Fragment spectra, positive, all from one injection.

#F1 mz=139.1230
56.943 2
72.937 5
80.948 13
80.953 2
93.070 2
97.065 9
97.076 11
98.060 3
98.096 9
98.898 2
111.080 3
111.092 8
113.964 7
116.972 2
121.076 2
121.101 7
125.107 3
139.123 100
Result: Ion formula C8H15N2+; adduct and structure open. RT = 9.1 min

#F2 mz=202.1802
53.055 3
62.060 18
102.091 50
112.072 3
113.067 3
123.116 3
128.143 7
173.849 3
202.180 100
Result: [M+H]+ of C11H23NO2; a weak lead is 4-Hydroxy-1-(2-hydroxyethyl)-2,2,6,6-tetramethylpiperidine, CC1(C)CC(O)CC(C)(C)N1CCO or something close to it. Confidence 0.51. RT = 9.2 min.
Chance of each structure for C11H23NO2 [M+H]+: 4-Hydroxy-1-(2-hydroxyethyl)-2,2,6,6-tetramethylpiperidine, CC1(C)CC(O)CC(C)(C)N1CCO (50%) | 1-(2-hydroxyethyl)-2,2,5,6-tetramethylpiperidin-4-ol, CC1C(O)CC(C)(C)N(CCO)C1C (4%) | 1-(2-hydroxyethyl)-2,2,5,5-tetramethylpiperidin-4-ol, CC1(C)CN(CCO)C(C)(C)CC1O (4%) | something else (42%)

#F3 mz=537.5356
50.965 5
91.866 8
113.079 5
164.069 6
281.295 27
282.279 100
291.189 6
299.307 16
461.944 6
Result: [M+H]+ of C34H68N2O2; a weak lead is N-[2-(hexadecanoylamino)ethyl]hexadecanamide, CCCCCCCCCCCCCCCC(=O)NCCNC(=O)CCCCCCCCCCCCCCC or something close to it. Confidence 0.54. RT = 9.4 min.
Chance of each structure for C34H68N2O2 [M+H]+: N-[2-(hexadecanoylamino)ethyl]hexadecanamide, CCCCCCCCCCCCCCCC(=O)NCCNC(=O)CCCCCCCCCCCCCCC (54%) | 2-hexyl-N-[2-(2-hexyldecanoylamino)ethyl]decanamide, CCCCCCCCC(CCCCCC)C(=O)NCCNC(=O)C(CCCCCC)CCCCCCCC (4%) | something else (42%)

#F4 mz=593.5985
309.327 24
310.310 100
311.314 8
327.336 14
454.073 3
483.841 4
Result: Likely CCCCCCCCCCCCCCCCCC(=O)NCCNC(=O)CCCCCCCCCCCCCCCCC or a close isomer (C38H76N2O2, [M+H]+). Confidence 0.75. RT = 9.6 min.
Chance of each structure for C38H76N2O2 [M+H]+: CCCCCCCCCCCCCCCCCC(=O)NCCNC(=O)CCCCCCCCCCCCCCCCC (75%) | something else (25%)

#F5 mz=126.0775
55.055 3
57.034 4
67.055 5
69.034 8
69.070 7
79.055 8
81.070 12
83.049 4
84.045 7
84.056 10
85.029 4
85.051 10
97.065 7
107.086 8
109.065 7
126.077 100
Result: Ion formula C4H8N5+; adduct and structure open. RT = 10.0 min

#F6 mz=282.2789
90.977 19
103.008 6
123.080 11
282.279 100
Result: Best ion formula, uncertain: C18H36NO+. RT = 10.0 min

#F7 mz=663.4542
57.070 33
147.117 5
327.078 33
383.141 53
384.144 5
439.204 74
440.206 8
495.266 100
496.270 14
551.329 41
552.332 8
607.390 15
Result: [M+H]+ of C42H63O4P, probably Tris(2,4-di-tert-butylphenyl)phosphate, CC(C)(C)c1ccc(OP(=O)(Oc2ccc(C(C)(C)C)cc2C(C)(C)C)Oc2ccc(C(C)(C)C)cc2C(C)(C)C)c(C(C)(C)C)c1. Confidence 0.81. RT = 10.5 min.
Chance of each structure for C42H63O4P [M+H]+: Tris(2,4-di-tert-butylphenyl)phosphate, CC(C)(C)c1ccc(OP(=O)(Oc2ccc(C(C)(C)C)cc2C(C)(C)C)Oc2ccc(C(C)(C)C)cc2C(C)(C)C)c(C(C)(C)C)c1 (81%) | something else (19%)

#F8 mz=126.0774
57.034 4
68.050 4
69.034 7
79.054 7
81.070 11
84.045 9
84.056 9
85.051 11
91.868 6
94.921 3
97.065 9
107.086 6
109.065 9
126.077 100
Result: Ion formula C4H8N5+; adduct and structure open. RT = 11.4 min

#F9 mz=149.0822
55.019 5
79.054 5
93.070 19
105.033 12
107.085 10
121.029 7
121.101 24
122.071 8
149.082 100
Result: Best ion formula, uncertain: C7H9N4+. A better scan would help confirm this. RT = 11.6 min

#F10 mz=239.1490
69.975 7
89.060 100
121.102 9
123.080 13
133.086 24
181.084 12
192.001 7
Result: [M+H]+ of C10H22O6, probably pentaethylene glycol, OCCOCCOCCOCCOCCO. Confidence 0.85. RT = 11.7 min.
Chance of each structure for C10H22O6 [M+H]+: pentaethylene glycol, OCCOCCOCCOCCOCCO (85%) | something else (15%)

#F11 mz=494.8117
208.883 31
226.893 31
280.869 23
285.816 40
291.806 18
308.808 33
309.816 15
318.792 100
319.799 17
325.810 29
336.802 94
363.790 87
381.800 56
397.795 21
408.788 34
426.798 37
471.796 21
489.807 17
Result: Likely inorganic or metal-containing ion. Confidence 0.80. RT = 11.8 min

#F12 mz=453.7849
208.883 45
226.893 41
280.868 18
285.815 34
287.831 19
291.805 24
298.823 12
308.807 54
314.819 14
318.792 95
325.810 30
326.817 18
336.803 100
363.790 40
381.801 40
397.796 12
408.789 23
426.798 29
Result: Likely inorganic or metal-containing ion. Confidence 0.80. RT = 11.8 min

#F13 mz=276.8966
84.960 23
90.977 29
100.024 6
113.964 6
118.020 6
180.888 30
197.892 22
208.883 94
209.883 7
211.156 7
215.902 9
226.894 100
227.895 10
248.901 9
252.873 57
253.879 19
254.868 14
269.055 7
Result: Likely inorganic or metal-containing ion. Confidence 0.80. RT = 11.9 min

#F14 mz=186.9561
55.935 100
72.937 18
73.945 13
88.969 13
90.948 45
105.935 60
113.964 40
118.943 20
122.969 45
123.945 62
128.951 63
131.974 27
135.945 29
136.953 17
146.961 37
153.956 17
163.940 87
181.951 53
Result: Likely inorganic or metal-containing ion. Confidence 0.80. RT = 11.9 min

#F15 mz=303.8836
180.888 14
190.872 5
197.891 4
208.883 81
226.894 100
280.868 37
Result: Likely inorganic or metal-containing ion. Confidence 0.80. RT = 11.9 min

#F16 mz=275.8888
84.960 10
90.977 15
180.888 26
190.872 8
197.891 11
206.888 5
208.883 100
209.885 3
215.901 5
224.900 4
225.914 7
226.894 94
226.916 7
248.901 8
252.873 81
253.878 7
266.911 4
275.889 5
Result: Likely inorganic or metal-containing ion. Confidence 0.80. RT = 11.9 min

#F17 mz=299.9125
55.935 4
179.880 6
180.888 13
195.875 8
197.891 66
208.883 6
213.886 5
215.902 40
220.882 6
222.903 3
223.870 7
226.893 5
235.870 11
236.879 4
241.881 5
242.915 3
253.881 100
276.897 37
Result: Likely inorganic or metal-containing ion. Confidence 0.80. RT = 11.9 min

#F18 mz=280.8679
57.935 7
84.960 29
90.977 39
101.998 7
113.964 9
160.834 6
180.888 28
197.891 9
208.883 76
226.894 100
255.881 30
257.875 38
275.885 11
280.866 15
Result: Likely inorganic or metal-containing ion. Confidence 0.80. RT = 12.0 min

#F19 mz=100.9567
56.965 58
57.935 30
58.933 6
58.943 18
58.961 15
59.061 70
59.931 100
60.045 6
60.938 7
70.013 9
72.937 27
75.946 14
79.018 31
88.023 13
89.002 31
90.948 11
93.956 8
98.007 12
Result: Likely inorganic or metal-containing ion. A better scan would help confirm this. Confidence 0.78. RT = 12.0 min

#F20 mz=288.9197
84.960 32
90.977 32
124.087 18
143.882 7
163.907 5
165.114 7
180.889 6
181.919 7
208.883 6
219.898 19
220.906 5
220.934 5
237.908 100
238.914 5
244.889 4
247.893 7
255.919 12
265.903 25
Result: Likely inorganic or metal-containing ion. Confidence 0.80. RT = 12.0 min

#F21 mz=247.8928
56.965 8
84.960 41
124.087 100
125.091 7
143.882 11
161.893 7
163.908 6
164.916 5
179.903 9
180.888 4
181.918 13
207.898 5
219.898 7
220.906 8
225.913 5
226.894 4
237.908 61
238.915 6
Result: Likely inorganic or metal-containing ion. Confidence 0.80. RT = 12.0 min

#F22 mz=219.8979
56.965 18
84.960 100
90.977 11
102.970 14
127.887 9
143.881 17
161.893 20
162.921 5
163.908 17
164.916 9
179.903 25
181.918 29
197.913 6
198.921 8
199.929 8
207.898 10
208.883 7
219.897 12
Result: Likely inorganic or metal-containing ion. Confidence 0.80. RT = 12.0 min

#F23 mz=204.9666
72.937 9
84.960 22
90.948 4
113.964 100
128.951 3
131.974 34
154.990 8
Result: Likely inorganic or metal-containing ion. Confidence 0.80. RT = 12.0 min

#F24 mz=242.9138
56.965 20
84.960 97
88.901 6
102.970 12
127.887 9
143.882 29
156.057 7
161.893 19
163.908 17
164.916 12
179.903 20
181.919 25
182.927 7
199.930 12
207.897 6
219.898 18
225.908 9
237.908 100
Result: Likely inorganic or metal-containing ion. Confidence 0.80. RT = 12.0 min

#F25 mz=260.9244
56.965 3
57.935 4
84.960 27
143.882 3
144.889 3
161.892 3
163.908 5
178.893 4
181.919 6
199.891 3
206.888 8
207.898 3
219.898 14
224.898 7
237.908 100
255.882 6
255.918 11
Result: Likely inorganic or metal-containing ion. Confidence 0.80. RT = 12.1 min

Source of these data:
Organism or sample type: Pseudomonas psychrophila
Mass spectrometer: Q Exactive
Preparation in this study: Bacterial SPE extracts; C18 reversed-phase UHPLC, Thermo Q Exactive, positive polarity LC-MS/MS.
Sample metadata: treatment: 3 mM iron added; dose: 3 mM; method: C18 RP, positive, Q Exactive
Data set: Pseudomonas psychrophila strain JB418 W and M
